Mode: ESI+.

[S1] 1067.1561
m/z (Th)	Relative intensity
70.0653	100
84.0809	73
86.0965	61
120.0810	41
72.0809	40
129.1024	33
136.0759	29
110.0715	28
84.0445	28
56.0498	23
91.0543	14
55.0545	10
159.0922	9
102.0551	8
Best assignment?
Fragments with one fitting formula: 159.0922 C10H11N2+, 120.0810 C8H10N+, 102.0551 C4H8NO2+, 91.0543 C7H7+, 86.0965 C5H12N+, 84.0809 C5H10N+, 84.0445 C4H6NO+, 72.0809 C4H10N+, 70.0653 C4H8N+, 56.0498 C3H6N+, 55.0545 C4H7+. Commonly read as 120.0810 (phenylalanine immonium), 86.0965 (leucine or isoleucine immonium), 84.0809 (lysine or pipecolate immonium), though other structures fit. No formula scored well. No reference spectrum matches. It comes off at 5.3 min.

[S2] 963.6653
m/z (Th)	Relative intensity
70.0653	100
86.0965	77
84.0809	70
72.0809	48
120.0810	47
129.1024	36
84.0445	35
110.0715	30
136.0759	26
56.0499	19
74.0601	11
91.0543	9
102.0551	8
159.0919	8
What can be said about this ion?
Fragments with one fitting formula: 159.0919 C10H11N2+, 120.0810 C8H10N+, 102.0551 C4H8NO2+, 91.0543 C7H7+, 86.0965 C5H12N+, 84.0809 C5H10N+, 84.0445 C4H6NO+, 74.0601 C3H8NO+, 72.0809 C4H10N+, 70.0653 C4H8N+, 56.0499 C3H6N+. Commonly read as 120.0810 (phenylalanine immonium), 86.0965 (leucine or isoleucine immonium), 84.0809 (lysine or pipecolate immonium), though other structures fit. No formula scored well. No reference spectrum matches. It comes off at 5.3 min.

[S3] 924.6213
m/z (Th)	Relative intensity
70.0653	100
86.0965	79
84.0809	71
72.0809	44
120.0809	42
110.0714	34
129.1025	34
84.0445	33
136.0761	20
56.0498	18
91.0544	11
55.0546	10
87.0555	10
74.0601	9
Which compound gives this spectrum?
Fragments with one fitting formula: 120.0809 C8H10N+, 91.0544 C7H7+, 87.0555 C3H7N2O+, 86.0965 C5H12N+, 84.0809 C5H10N+, 84.0445 C4H6NO+, 74.0601 C3H8NO+, 72.0809 C4H10N+, 70.0653 C4H8N+, 56.0498 C3H6N+, 55.0546 C4H7+. Commonly read as 120.0809 (phenylalanine immonium), 86.0965 (leucine or isoleucine immonium), 84.0809 (lysine or pipecolate immonium), though other structures fit. No formula scored well. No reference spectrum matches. It comes off at 5.3 min.

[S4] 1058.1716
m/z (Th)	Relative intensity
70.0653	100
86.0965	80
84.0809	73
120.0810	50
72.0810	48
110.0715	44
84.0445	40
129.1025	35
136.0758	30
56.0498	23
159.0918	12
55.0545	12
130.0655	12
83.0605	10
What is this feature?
Fragments with one fitting formula: 159.0918 C10H11N2+, 130.0655 C9H8N+, 120.0810 C8H10N+, 86.0965 C5H12N+, 84.0809 C5H10N+, 84.0445 C4H6NO+, 83.0605 C4H7N2+, 72.0810 C4H10N+, 70.0653 C4H8N+, 56.0498 C3H6N+, 55.0545 C4H7+. Commonly read as 120.0810 (phenylalanine immonium), 86.0965 (leucine or isoleucine immonium), 84.0809 (lysine or pipecolate immonium), though other structures fit. No formula scored well. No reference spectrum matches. It comes off at 5.3 min.

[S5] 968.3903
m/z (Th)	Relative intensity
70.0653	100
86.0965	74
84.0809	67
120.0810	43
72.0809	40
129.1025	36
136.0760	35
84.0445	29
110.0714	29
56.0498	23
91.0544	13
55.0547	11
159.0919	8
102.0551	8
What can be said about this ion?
Fragments with one fitting formula: 159.0919 C10H11N2+, 120.0810 C8H10N+, 102.0551 C4H8NO2+, 91.0544 C7H7+, 86.0965 C5H12N+, 84.0809 C5H10N+, 84.0445 C4H6NO+, 72.0809 C4H10N+, 70.0653 C4H8N+, 56.0498 C3H6N+, 55.0547 C4H7+. Commonly read as 120.0810 (phenylalanine immonium), 86.0965 (leucine or isoleucine immonium), 84.0809 (lysine or pipecolate immonium), though other structures fit. No formula scored well. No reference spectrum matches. It comes off at 5.3 min.

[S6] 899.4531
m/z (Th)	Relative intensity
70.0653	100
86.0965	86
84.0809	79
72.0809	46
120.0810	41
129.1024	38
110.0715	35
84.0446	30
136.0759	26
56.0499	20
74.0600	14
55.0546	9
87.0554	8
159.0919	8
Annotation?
Fragments with one fitting formula: 159.0919 C10H11N2+, 120.0810 C8H10N+, 87.0554 C3H7N2O+, 86.0965 C5H12N+, 84.0809 C5H10N+, 84.0446 C4H6NO+, 74.0600 C3H8NO+, 72.0809 C4H10N+, 70.0653 C4H8N+, 56.0499 C3H6N+, 55.0546 C4H7+. Commonly read as 120.0810 (phenylalanine immonium), 86.0965 (leucine or isoleucine immonium), 84.0809 (lysine or pipecolate immonium), though other structures fit. No formula scored well. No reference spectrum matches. It comes off at 5.3 min.

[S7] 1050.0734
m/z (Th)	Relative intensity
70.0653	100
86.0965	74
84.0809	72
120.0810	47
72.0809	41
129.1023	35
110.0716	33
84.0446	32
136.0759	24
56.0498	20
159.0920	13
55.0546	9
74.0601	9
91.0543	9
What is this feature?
Fragments with one fitting formula: 159.0920 C10H11N2+, 120.0810 C8H10N+, 91.0543 C7H7+, 86.0965 C5H12N+, 84.0809 C5H10N+, 84.0446 C4H6NO+, 74.0601 C3H8NO+, 72.0809 C4H10N+, 70.0653 C4H8N+, 56.0498 C3H6N+, 55.0546 C4H7+. Commonly read as 120.0810 (phenylalanine immonium), 86.0965 (leucine or isoleucine immonium), 84.0809 (lysine or pipecolate immonium), though other structures fit. No formula scored well. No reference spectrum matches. It comes off at 5.3 min.

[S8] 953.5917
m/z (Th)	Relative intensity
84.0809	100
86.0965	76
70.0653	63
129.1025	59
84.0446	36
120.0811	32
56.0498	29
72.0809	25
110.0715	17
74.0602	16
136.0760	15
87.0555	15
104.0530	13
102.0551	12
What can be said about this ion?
Fragments with one fitting formula: 120.0811 C8H10N+, 102.0551 C4H8NO2+, 87.0555 C3H7N2O+, 86.0965 C5H12N+, 84.0809 C5H10N+, 84.0446 C4H6NO+, 74.0602 C3H8NO+, 72.0809 C4H10N+, 70.0653 C4H8N+, 56.0498 C3H6N+. Commonly read as 120.0811 (phenylalanine immonium), 86.0965 (leucine or isoleucine immonium), 84.0809 (lysine or pipecolate immonium), though other structures fit. No formula scored well. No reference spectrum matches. It comes off at 5.4 min.

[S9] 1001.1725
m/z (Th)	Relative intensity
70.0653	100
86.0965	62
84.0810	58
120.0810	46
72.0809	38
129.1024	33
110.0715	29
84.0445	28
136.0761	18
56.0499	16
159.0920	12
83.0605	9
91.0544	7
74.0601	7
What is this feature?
Fragments with one fitting formula: 159.0920 C10H11N2+, 120.0810 C8H10N+, 91.0544 C7H7+, 86.0965 C5H12N+, 84.0810 C5H10N+, 84.0445 C4H6NO+, 83.0605 C4H7N2+, 74.0601 C3H8NO+, 72.0809 C4H10N+, 70.0653 C4H8N+, 56.0499 C3H6N+. Commonly read as 120.0810 (phenylalanine immonium), 86.0965 (leucine or isoleucine immonium), 84.0810 (lysine or pipecolate immonium), though other structures fit. No formula scored well. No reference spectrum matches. It comes off at 5.4 min.

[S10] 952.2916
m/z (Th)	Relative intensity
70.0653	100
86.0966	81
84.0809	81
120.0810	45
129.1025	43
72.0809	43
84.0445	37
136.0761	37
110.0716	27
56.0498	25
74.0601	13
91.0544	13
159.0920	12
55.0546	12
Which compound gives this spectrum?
Fragments with one fitting formula: 159.0920 C10H11N2+, 120.0810 C8H10N+, 91.0544 C7H7+, 86.0966 C5H12N+, 84.0809 C5H10N+, 84.0445 C4H6NO+, 74.0601 C3H8NO+, 72.0809 C4H10N+, 70.0653 C4H8N+, 56.0498 C3H6N+, 55.0546 C4H7+. Commonly read as 120.0810 (phenylalanine immonium), 86.0966 (leucine or isoleucine immonium), 84.0809 (lysine or pipecolate immonium), though other structures fit. No formula scored well. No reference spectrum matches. It comes off at 5.4 min.

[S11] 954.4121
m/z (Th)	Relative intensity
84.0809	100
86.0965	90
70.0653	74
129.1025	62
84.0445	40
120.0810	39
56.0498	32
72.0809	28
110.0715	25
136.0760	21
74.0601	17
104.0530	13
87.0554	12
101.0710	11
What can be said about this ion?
Fragments with one fitting formula: 120.0810 C8H10N+, 101.0710 C4H9N2O+, 87.0554 C3H7N2O+, 86.0965 C5H12N+, 84.0809 C5H10N+, 84.0445 C4H6NO+, 74.0601 C3H8NO+, 72.0809 C4H10N+, 70.0653 C4H8N+, 56.0498 C3H6N+. Commonly read as 120.0810 (phenylalanine immonium), 86.0965 (leucine or isoleucine immonium), 84.0809 (lysine or pipecolate immonium), though other structures fit. No formula scored well. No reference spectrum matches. It comes off at 5.4 min.

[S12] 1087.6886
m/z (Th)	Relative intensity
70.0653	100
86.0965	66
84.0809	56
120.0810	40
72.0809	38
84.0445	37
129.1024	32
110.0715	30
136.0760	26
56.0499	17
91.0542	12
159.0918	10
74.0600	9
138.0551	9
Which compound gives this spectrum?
Fragments with one fitting formula: 159.0918 C10H11N2+, 120.0810 C8H10N+, 91.0542 C7H7+, 86.0965 C5H12N+, 84.0809 C5H10N+, 84.0445 C4H6NO+, 74.0600 C3H8NO+, 72.0809 C4H10N+, 70.0653 C4H8N+, 56.0499 C3H6N+. Commonly read as 120.0810 (phenylalanine immonium), 86.0965 (leucine or isoleucine immonium), 84.0809 (lysine or pipecolate immonium), though other structures fit. No formula scored well. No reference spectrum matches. It comes off at 5.4 min.

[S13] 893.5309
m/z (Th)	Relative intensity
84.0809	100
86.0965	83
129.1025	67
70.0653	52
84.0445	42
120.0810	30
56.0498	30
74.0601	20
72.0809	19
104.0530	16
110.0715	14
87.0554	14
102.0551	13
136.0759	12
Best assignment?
Fragments with one fitting formula: 120.0810 C8H10N+, 102.0551 C4H8NO2+, 87.0554 C3H7N2O+, 86.0965 C5H12N+, 84.0809 C5H10N+, 84.0445 C4H6NO+, 74.0601 C3H8NO+, 72.0809 C4H10N+, 70.0653 C4H8N+, 56.0498 C3H6N+. Commonly read as 120.0810 (phenylalanine immonium), 86.0965 (leucine or isoleucine immonium), 84.0809 (lysine or pipecolate immonium), though other structures fit. No formula scored well. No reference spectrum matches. It comes off at 5.4 min.

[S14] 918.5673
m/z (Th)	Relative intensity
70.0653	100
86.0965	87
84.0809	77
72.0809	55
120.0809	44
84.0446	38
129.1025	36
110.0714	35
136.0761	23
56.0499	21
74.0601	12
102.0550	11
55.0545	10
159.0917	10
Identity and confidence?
Fragments with one fitting formula: 159.0917 C10H11N2+, 120.0809 C8H10N+, 102.0550 C4H8NO2+, 86.0965 C5H12N+, 84.0809 C5H10N+, 84.0446 C4H6NO+, 74.0601 C3H8NO+, 72.0809 C4H10N+, 70.0653 C4H8N+, 56.0499 C3H6N+, 55.0545 C4H7+. Commonly read as 120.0809 (phenylalanine immonium), 86.0965 (leucine or isoleucine immonium), 84.0809 (lysine or pipecolate immonium), though other structures fit. No formula scored well. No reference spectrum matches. It comes off at 5.4 min.

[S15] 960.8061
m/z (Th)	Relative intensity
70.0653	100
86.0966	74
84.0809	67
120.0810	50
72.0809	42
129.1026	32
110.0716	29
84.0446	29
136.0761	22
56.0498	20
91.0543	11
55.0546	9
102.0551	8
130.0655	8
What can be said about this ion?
Fragments with one fitting formula: 130.0655 C9H8N+, 120.0810 C8H10N+, 102.0551 C4H8NO2+, 91.0543 C7H7+, 86.0966 C5H12N+, 84.0809 C5H10N+, 84.0446 C4H6NO+, 72.0809 C4H10N+, 70.0653 C4H8N+, 56.0498 C3H6N+, 55.0546 C4H7+. Commonly read as 120.0810 (phenylalanine immonium), 86.0966 (leucine or isoleucine immonium), 84.0809 (lysine or pipecolate immonium), though other structures fit. No formula scored well. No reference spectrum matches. It comes off at 5.4 min.

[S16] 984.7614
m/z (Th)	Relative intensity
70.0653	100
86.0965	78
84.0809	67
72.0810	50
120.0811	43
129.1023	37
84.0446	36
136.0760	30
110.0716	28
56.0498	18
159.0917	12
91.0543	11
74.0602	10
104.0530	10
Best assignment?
Fragments with one fitting formula: 159.0917 C10H11N2+, 120.0811 C8H10N+, 91.0543 C7H7+, 86.0965 C5H12N+, 84.0809 C5H10N+, 84.0446 C4H6NO+, 74.0602 C3H8NO+, 72.0810 C4H10N+, 70.0653 C4H8N+, 56.0498 C3H6N+. Commonly read as 120.0811 (phenylalanine immonium), 86.0965 (leucine or isoleucine immonium), 84.0809 (lysine or pipecolate immonium), though other structures fit. No formula scored well. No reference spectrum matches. It comes off at 5.4 min.

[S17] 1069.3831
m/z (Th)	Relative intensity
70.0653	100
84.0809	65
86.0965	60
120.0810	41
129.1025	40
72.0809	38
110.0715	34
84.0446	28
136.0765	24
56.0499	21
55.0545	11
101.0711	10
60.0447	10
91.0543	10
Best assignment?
Fragments with one fitting formula: 136.0765 C8H10NO+, 120.0810 C8H10N+, 101.0711 C4H9N2O+, 91.0543 C7H7+, 86.0965 C5H12N+, 84.0809 C5H10N+, 84.0446 C4H6NO+, 72.0809 C4H10N+, 70.0653 C4H8N+, 60.0447 C2H6NO+, 56.0499 C3H6N+, 55.0545 C4H7+. Commonly read as 136.0765 (tyrosine immonium), 120.0810 (phenylalanine immonium), 86.0965 (leucine or isoleucine immonium), though other structures fit. No formula scored well. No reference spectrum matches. It comes off at 5.4 min.

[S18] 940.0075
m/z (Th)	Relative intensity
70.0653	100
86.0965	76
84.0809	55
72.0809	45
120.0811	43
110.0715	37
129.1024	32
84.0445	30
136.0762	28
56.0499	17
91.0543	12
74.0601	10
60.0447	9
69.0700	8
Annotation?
Fragments with one fitting formula: 136.0762 C8H10NO+, 120.0811 C8H10N+, 91.0543 C7H7+, 86.0965 C5H12N+, 84.0809 C5H10N+, 84.0445 C4H6NO+, 74.0601 C3H8NO+, 72.0809 C4H10N+, 70.0653 C4H8N+, 69.0700 C5H9+, 60.0447 C2H6NO+, 56.0499 C3H6N+. Commonly read as 136.0762 (tyrosine immonium), 120.0811 (phenylalanine immonium), 86.0965 (leucine or isoleucine immonium), though other structures fit. No formula scored well. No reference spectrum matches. It comes off at 5.4 min.

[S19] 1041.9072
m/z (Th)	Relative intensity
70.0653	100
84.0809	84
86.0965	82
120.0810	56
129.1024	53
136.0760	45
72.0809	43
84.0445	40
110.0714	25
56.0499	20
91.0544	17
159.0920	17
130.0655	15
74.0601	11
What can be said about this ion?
Fragments with one fitting formula: 159.0920 C10H11N2+, 130.0655 C9H8N+, 120.0810 C8H10N+, 91.0544 C7H7+, 86.0965 C5H12N+, 84.0809 C5H10N+, 84.0445 C4H6NO+, 74.0601 C3H8NO+, 72.0809 C4H10N+, 70.0653 C4H8N+, 56.0499 C3H6N+. Commonly read as 159.0920 (tryptophan immonium), 120.0810 (phenylalanine immonium), 91.0544 (benzyl or tropylium), though other structures fit. No formula scored well. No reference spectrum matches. It comes off at 5.4 min.

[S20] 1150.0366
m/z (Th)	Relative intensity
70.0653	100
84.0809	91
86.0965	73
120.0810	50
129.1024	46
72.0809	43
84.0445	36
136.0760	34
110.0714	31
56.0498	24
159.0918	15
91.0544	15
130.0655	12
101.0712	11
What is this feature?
Fragments with one fitting formula: 159.0918 C10H11N2+, 130.0655 C9H8N+, 120.0810 C8H10N+, 101.0712 C4H9N2O+, 91.0544 C7H7+, 86.0965 C5H12N+, 84.0809 C5H10N+, 84.0445 C4H6NO+, 72.0809 C4H10N+, 70.0653 C4H8N+, 56.0498 C3H6N+. Commonly read as 120.0810 (phenylalanine immonium), 86.0965 (leucine or isoleucine immonium), 84.0809 (lysine or pipecolate immonium), though other structures fit. No formula scored well. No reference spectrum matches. It comes off at 5.4 min.

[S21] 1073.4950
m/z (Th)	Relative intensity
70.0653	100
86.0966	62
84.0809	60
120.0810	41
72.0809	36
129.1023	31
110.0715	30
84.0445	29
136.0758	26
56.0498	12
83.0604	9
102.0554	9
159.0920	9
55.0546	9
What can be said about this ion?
Fragments with one fitting formula: 159.0920 C10H11N2+, 120.0810 C8H10N+, 102.0554 C4H8NO2+, 86.0966 C5H12N+, 84.0809 C5H10N+, 84.0445 C4H6NO+, 83.0604 C4H7N2+, 72.0809 C4H10N+, 70.0653 C4H8N+, 56.0498 C3H6N+, 55.0546 C4H7+. Commonly read as 120.0810 (phenylalanine immonium), 86.0966 (leucine or isoleucine immonium), 84.0809 (lysine or pipecolate immonium), though other structures fit. No formula scored well. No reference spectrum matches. It comes off at 5.4 min.

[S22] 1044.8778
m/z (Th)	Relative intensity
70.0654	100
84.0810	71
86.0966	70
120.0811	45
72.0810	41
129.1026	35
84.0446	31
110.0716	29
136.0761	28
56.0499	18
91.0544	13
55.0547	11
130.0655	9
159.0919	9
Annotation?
Fragments with one fitting formula: 159.0919 C10H11N2+, 130.0655 C9H8N+, 120.0811 C8H10N+, 91.0544 C7H7+, 86.0966 C5H12N+, 84.0810 C5H10N+, 84.0446 C4H6NO+, 72.0810 C4H10N+, 70.0654 C4H8N+, 56.0499 C3H6N+, 55.0547 C4H7+. Commonly read as 120.0811 (phenylalanine immonium), 86.0966 (leucine or isoleucine immonium), 84.0810 (lysine or pipecolate immonium), though other structures fit. No formula scored well. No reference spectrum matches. It comes off at 5.4 min.

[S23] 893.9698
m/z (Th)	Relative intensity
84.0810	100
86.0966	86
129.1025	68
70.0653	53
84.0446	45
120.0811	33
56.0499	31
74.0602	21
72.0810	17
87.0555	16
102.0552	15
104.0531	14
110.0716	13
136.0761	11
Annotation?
Fragments with one fitting formula: 120.0811 C8H10N+, 102.0552 C4H8NO2+, 87.0555 C3H7N2O+, 86.0966 C5H12N+, 84.0810 C5H10N+, 84.0446 C4H6NO+, 74.0602 C3H8NO+, 72.0810 C4H10N+, 70.0653 C4H8N+, 56.0499 C3H6N+. Commonly read as 120.0811 (phenylalanine immonium), 86.0966 (leucine or isoleucine immonium), 84.0810 (lysine or pipecolate immonium), though other structures fit. No formula scored well. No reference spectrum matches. It comes off at 5.5 min.

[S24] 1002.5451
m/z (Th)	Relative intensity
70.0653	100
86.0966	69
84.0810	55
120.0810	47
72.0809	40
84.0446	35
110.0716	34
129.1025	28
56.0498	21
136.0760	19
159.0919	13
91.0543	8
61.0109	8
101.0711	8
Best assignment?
Fragments with one fitting formula: 159.0919 C10H11N2+, 120.0810 C8H10N+, 101.0711 C4H9N2O+, 91.0543 C7H7+, 86.0966 C5H12N+, 84.0810 C5H10N+, 84.0446 C4H6NO+, 72.0809 C4H10N+, 70.0653 C4H8N+, 56.0498 C3H6N+. Commonly read as 120.0810 (phenylalanine immonium), 86.0966 (leucine or isoleucine immonium), 84.0810 (lysine or pipecolate immonium), though other structures fit. No formula scored well. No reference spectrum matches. It comes off at 5.5 min.

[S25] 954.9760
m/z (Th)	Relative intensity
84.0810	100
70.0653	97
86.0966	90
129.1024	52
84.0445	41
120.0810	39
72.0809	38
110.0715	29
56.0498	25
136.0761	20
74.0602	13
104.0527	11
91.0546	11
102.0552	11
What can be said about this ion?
Fragments with one fitting formula: 120.0810 C8H10N+, 102.0552 C4H8NO2+, 91.0546 C7H7+, 86.0966 C5H12N+, 84.0810 C5H10N+, 84.0445 C4H6NO+, 74.0602 C3H8NO+, 72.0809 C4H10N+, 70.0653 C4H8N+, 56.0498 C3H6N+. Commonly read as 120.0810 (phenylalanine immonium), 86.0966 (leucine or isoleucine immonium), 84.0810 (lysine or pipecolate immonium), though other structures fit. No formula scored well. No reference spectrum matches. It comes off at 5.5 min.

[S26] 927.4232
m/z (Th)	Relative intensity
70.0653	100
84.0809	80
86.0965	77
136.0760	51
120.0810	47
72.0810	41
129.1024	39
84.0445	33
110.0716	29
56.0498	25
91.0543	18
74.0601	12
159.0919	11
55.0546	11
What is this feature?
Fragments with one fitting formula: 159.0919 C10H11N2+, 120.0810 C8H10N+, 91.0543 C7H7+, 86.0965 C5H12N+, 84.0809 C5H10N+, 84.0445 C4H6NO+, 74.0601 C3H8NO+, 72.0810 C4H10N+, 70.0653 C4H8N+, 56.0498 C3H6N+, 55.0546 C4H7+. Commonly read as 120.0810 (phenylalanine immonium), 91.0543 (benzyl or tropylium), 86.0965 (leucine or isoleucine immonium), though other structures fit. No formula scored well. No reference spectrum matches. It comes off at 5.5 min.

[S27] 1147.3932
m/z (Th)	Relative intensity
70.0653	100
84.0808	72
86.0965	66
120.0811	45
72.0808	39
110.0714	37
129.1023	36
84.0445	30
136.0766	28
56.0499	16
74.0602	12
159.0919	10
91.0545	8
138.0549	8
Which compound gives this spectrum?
Fragments with one fitting formula: 159.0919 C10H11N2+, 136.0766 C8H10NO+, 120.0811 C8H10N+, 91.0545 C7H7+, 86.0965 C5H12N+, 84.0808 C5H10N+, 84.0445 C4H6NO+, 74.0602 C3H8NO+, 72.0808 C4H10N+, 70.0653 C4H8N+, 56.0499 C3H6N+. Commonly read as 136.0766 (tyrosine immonium), 120.0811 (phenylalanine immonium), 86.0965 (leucine or isoleucine immonium), though other structures fit. No formula scored well. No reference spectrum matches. It comes off at 5.5 min.

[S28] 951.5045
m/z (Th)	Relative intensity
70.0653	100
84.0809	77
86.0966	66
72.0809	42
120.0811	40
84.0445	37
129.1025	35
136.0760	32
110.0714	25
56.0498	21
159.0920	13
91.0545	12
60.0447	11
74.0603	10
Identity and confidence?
Fragments with one fitting formula: 159.0920 C10H11N2+, 120.0811 C8H10N+, 91.0545 C7H7+, 86.0966 C5H12N+, 84.0809 C5H10N+, 84.0445 C4H6NO+, 74.0603 C3H8NO+, 72.0809 C4H10N+, 70.0653 C4H8N+, 60.0447 C2H6NO+, 56.0498 C3H6N+. Commonly read as 120.0811 (phenylalanine immonium), 86.0966 (leucine or isoleucine immonium), 84.0809 (lysine or pipecolate immonium), though other structures fit. No formula scored well. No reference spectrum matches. It comes off at 5.5 min.

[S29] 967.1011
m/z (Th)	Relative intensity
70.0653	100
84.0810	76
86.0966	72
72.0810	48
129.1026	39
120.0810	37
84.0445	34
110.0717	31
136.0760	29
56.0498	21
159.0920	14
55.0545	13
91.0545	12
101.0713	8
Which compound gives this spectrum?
Fragments with one fitting formula: 159.0920 C10H11N2+, 120.0810 C8H10N+, 101.0713 C4H9N2O+, 91.0545 C7H7+, 86.0966 C5H12N+, 84.0810 C5H10N+, 84.0445 C4H6NO+, 72.0810 C4H10N+, 70.0653 C4H8N+, 56.0498 C3H6N+, 55.0545 C4H7+. Commonly read as 120.0810 (phenylalanine immonium), 86.0966 (leucine or isoleucine immonium), 84.0810 (lysine or pipecolate immonium), though other structures fit. No formula scored well. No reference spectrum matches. It comes off at 5.5 min.

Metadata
Species: Mus musculus
Acquired on: Q Exactive
Strain: C57BL/6J
Material: feces
Method: Q Exactive
Data set: Hyperglycemic Gut Antibiotic Resilience
Tags: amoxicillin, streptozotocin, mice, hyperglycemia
